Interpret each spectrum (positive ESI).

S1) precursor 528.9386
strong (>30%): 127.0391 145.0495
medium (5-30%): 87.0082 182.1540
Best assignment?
By mass alone: 127.0391 C6H7O3+, 87.0082 C3H3O3+. Observed at 450 s.

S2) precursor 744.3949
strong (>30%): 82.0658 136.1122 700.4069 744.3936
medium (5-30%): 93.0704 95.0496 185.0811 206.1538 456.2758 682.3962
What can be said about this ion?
Losses from the precursor: CO2 to 700.4069. Tentative formulas, best first: C40H58NO12+, score 0.65. Top candidate: [M+H]+ of C40H57NO12. Assuming C40H58NO12+: fragments: 700.4069 C39H58NO10+, 682.3962 C39H56NO9+, 456.2758 C27H38NO5+, 206.1538 C13H20NO+, 185.0811 C9H13O4+, 136.1122 C9H14N+, 95.0496 C6H7O+, 93.0704 C7H9+, 82.0658 C5H8N+. Observed at 452 s.

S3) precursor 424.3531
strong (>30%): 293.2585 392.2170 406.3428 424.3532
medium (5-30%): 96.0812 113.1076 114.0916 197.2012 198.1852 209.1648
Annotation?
Likely formula C24H45N3O3 ([M+H]+, ion C24H46N3O3+). Observed at 454 s.
Fragment ions: 96.0812: C6H10N+ | 113.1076: C6H13N2+ | 114.0916: C6H12NO+ | 197.2012: C12H25N2+ | 198.1852: C12H24NO+ | 209.1648: C12H21N2O+ | 406.3428: C24H44N3O2+ | 424.3532: precursor

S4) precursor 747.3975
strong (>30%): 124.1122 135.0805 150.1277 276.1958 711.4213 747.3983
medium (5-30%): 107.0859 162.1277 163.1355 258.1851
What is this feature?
By mass alone: 162.1277 C11H16N+, 150.1277 C10H16N+, 135.0805 C9H11O+, 124.1122 C8H14N+, 107.0859 C8H11+. Observed at 455 s.

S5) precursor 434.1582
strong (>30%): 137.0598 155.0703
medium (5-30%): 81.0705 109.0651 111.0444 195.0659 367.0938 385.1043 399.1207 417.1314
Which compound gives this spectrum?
Likely formula C19H25ClO8 ([M+NH4]+, ion C19H29ClNO8+). Observed at 456 s.
Fragment ions: 81.0705: C6H9+ | 109.0651: C7H9O+ | 111.0444: C6H7O2+ | 137.0598: C8H9O2+ | 155.0703: C8H11O3+ | 195.0659: C10H11O4+ | 399.1207: C19H24ClO7+ | 417.1314: C19H26ClO8+

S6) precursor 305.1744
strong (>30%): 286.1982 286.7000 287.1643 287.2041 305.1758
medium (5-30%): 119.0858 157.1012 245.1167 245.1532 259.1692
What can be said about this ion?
The ion is C18H25O4+. Observed at 458 s.
Fragment ions: 119.0858: C9H11+ | 157.1012: C12H13+ | 259.1692: C17H23O2+ | 287.1643: C18H23O3+ | 305.1758: precursor

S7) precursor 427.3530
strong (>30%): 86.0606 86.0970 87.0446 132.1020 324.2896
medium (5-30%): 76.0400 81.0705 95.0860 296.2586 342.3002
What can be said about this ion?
Likely formula C24H46N2O4 ([M+H]+, ion C24H47N2O4+). Observed at 459 s.
Fragment ions: 76.0400: C2H6NO2+ | 81.0705: C6H9+ | 86.0606: C4H8NO+ | 86.0970: C5H12N+ | 87.0446: C4H7O2+ | 95.0860: C7H11+ | 132.1020: C6H14NO2+ | 296.2586: C18H34NO2+

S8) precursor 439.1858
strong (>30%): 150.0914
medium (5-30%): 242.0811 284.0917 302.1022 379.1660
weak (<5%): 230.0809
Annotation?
Ion formula probably C24H27N2O6+. Observed at 463 s.
Fragment ions: 150.0914: C9H12NO+ | 230.0809: C13H12NO3+ | 242.0811: C14H12NO3+ | 284.0917: C16H14NO4+ | 302.1022: C16H16NO5+ | 379.1660: C22H23N2O4+

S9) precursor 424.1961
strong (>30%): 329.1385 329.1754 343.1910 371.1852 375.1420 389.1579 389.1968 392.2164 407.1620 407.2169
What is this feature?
Likely formula C21H26O8 ([M+NH4]+, ion C21H30NO8+). Observed at 463 s.
Fragment ions: 329.1385: C19H21O5+ | 329.1754: C20H25O4+

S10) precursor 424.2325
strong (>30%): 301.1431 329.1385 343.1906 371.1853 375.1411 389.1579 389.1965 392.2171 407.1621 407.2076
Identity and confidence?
Likely formula C22H30O7 ([M+NH4]+, ion C22H34NO7+). Observed at 463 s.
Fragment ions: 329.1385: C19H21O5+ | 343.1906: C21H27O4+ | 371.1853: C22H27O5+ | 389.1965: C22H29O6+ | 407.2076: C22H31O7+

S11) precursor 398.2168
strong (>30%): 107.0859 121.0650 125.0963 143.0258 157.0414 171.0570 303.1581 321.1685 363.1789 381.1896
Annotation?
The ion is C20H32NO7+. A better scan would help confirm this. Observed at 464 s.

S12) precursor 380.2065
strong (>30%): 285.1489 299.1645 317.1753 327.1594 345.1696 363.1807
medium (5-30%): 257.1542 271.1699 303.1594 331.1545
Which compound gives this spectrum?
Likely formula C20H26O6 ([M+NH4]+, ion C20H30NO6+). Observed at 465 s.
Fragment ions: 257.1542: C17H21O2+ | 271.1699: C18H23O2+ | 285.1489: C18H21O3+ | 299.1645: C19H23O3+ | 303.1594: C18H23O4+ | 317.1753: C19H25O4+ | 327.1594: C20H23O4+ | 331.1545: C19H23O5+ | 363.1807: C20H27O6+

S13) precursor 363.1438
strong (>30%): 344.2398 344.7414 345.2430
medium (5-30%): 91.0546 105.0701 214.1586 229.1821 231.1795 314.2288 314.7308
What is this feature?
Ion formula probably C19H23O7+. Possibly formed in the source. Much of the strong signal is not assigned to this ion. Observed at 466 s.

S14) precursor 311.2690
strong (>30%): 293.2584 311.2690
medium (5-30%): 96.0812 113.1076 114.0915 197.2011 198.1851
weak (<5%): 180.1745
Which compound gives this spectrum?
The ion is C18H35N2O2+. Observed at 469 s.

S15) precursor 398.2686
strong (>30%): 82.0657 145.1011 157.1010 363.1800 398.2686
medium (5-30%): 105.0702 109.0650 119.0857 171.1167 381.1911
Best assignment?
Ion formula probably C25H36NO3+. Observed at 470 s.
Fragment ions: 82.0657: C5H8N+ | 105.0702: C8H9+ | 109.0650: C7H9O+ | 119.0857: C9H11+ | 145.1011: C11H13+ | 157.1010: C12H13+ | 171.1167: C13H15+ | 398.2686: precursor

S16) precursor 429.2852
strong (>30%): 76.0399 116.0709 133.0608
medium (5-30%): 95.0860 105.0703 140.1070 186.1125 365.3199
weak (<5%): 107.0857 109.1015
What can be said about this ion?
By mass alone: 140.1070 C8H14NO+, 116.0709 C5H10NO2+, 105.0703 C8H9+, 95.0860 C7H11+, 76.0399 C2H6NO2+. Tentative formulas, best first: C24H37N4O3+, score 0.11. Observed at 470 s.

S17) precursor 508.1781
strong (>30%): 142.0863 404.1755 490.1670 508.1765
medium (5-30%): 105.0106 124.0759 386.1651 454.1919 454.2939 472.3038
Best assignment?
By mass alone: 142.0863 C7H12NO2+, 124.0759 C7H10NO+. Observed at 471 s.

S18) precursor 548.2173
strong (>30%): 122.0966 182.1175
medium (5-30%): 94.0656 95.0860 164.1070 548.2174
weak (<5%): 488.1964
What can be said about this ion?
By mass alone: 164.1070 C10H14NO+, 122.0966 C8H12N+, 95.0860 C7H11+, 94.0656 C6H8N+. Tentative formulas, best first: C20H38NO16+, score 0.42; C24H40NO9P2+, score 0.29; C33H30N3O5+, score 0.12. Observed at 471 s.

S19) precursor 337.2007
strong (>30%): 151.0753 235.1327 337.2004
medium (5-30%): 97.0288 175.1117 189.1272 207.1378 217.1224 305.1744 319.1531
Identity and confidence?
Likely formula C19H28O5 ([M+H]+, ion C19H29O5+). Observed at 472 s.
Fragment ions: 97.0288: C5H5O2+ | 151.0753: C9H11O2+ | 175.1117: C12H15O+ | 189.1272: C13H17O+ | 207.1378: C13H19O2+ | 217.1224: C14H17O2+ | 235.1327: C14H19O3+ | 337.2004: precursor

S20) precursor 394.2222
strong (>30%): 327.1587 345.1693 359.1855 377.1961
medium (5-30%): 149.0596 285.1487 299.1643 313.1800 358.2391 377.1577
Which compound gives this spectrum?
Likely formula C21H28O6 ([M+NH4]+, ion C21H32NO6+). Observed at 472 s.
Fragment ions: 149.0596: C9H9O2+ | 285.1487: C18H21O3+ | 299.1643: C19H23O3+ | 313.1800: C20H25O3+ | 359.1855: C21H27O5+ | 377.1961: C21H29O6+

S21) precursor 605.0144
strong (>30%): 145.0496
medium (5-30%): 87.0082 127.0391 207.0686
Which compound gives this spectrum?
By mass alone: 127.0391 C6H7O3+, 87.0082 C3H3O3+. Observed at 474 s.

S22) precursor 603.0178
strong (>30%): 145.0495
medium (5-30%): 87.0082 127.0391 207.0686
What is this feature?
By mass alone: 127.0391 C6H7O3+, 87.0082 C3H3O3+. Observed at 475 s.

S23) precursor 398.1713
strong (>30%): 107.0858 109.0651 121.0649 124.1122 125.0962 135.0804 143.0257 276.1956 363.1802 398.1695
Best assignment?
By mass alone: 135.0804 C9H11O+, 125.0962 C8H13O+, 124.1122 C8H14N+, 121.0649 C8H9O+, 109.0651 C7H9O+, 107.0858 C8H11+. Observed at 475 s.

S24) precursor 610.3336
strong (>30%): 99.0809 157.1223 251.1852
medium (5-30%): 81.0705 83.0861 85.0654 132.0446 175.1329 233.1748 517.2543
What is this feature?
Likely formula C30H44N2O10 ([M+NH4]+, ion C30H48N3O10+). Observed at 478 s.
Fragment ions: 81.0705: C6H9+ | 83.0861: C6H11+ | 85.0654: C5H9O+ | 99.0809: C6H11O+ | 132.0446: C8H6NO+ | 157.1223: C9H17O2+ | 175.1329: C9H19O3+ | 233.1748: C12H25O4+ | 251.1852: C12H27O5+

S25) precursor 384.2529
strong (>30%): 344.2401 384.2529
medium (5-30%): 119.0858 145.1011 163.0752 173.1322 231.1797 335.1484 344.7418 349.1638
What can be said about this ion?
By mass alone: 119.0858 C9H11+. Observed at 479 s.

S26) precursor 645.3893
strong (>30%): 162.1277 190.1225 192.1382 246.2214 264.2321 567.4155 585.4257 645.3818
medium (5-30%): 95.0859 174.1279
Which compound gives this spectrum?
By mass alone: 174.1279 C12H16N+, 95.0859 C7H11+. Observed at 482 s.

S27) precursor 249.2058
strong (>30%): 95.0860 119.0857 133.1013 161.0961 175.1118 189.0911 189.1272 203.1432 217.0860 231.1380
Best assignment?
The ion is C13H29O4+. A better scan would help confirm this. Much of the strong signal is not assigned to this ion. Observed at 485 s.

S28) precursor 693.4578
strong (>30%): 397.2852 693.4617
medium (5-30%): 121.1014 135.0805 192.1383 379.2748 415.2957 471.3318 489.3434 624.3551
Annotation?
By mass alone: 135.0805 C9H11O+, 121.1014 C9H13+. Observed at 486 s.

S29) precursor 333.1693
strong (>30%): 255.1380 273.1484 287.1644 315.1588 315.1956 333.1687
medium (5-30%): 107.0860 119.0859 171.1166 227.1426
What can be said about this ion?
The ion is C19H25O5+. Observed at 487 s.
Fragment ions: 107.0860: C8H11+ | 119.0859: C9H11+ | 171.1166: C13H15+ | 255.1380: C17H19O2+ | 273.1484: C17H21O3+ | 287.1644: C18H23O3+ | 333.1687: precursor

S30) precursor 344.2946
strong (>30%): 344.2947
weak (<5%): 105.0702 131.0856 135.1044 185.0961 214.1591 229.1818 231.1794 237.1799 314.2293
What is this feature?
Ion formula probably C23H38NO+. Observed at 488 s.
Fragment ions: 105.0702: C8H9+ | 131.0856: C10H11+ | 135.1044: C9H13N+• | 185.0961: C13H13O+ | 214.1591: C15H20N+ | 344.2947: precursor

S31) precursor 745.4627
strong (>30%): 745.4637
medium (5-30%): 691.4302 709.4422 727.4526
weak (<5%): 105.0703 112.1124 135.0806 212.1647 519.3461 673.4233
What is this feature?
Likely formula C41H64N2O10 ([M+H]+, ion C41H65N2O10+). Observed at 491 s.

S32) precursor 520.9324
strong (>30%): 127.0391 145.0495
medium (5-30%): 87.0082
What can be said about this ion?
By mass alone: 127.0391 C6H7O3+, 87.0082 C3H3O3+. Tentative formulas, best first: C16H9O16S2+, score 0.56. Observed at 498 s.

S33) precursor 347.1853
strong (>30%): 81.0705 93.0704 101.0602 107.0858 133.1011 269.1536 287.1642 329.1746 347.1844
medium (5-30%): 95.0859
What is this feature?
The ion is C20H27O5+. Observed at 500 s.
Fragment ions: 81.0705: C6H9+ | 93.0704: C7H9+ | 95.0859: C7H11+ | 101.0602: C5H9O2+ | 107.0858: C8H11+ | 133.1011: C10H13+ | 269.1536: C18H21O2+ | 287.1642: C18H23O3+ | 347.1844: precursor

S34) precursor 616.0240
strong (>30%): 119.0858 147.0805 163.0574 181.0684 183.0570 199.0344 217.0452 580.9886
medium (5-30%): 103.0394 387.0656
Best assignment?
Losses from the precursor: H2O + NH3 to 580.9886. By mass alone: 147.0805 C10H11O+, 119.0858 C9H11+, 103.0394 C4H7O3+. Observed at 502 s.

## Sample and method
Source given for the study: environmental samples
Instrument: Q Exactive
Study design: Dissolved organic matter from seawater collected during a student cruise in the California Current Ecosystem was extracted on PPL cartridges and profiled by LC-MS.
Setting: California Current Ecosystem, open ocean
Material: seawater dissolved organic matter
Extract: solid-phase extraction, PPL cartridge
Dataset: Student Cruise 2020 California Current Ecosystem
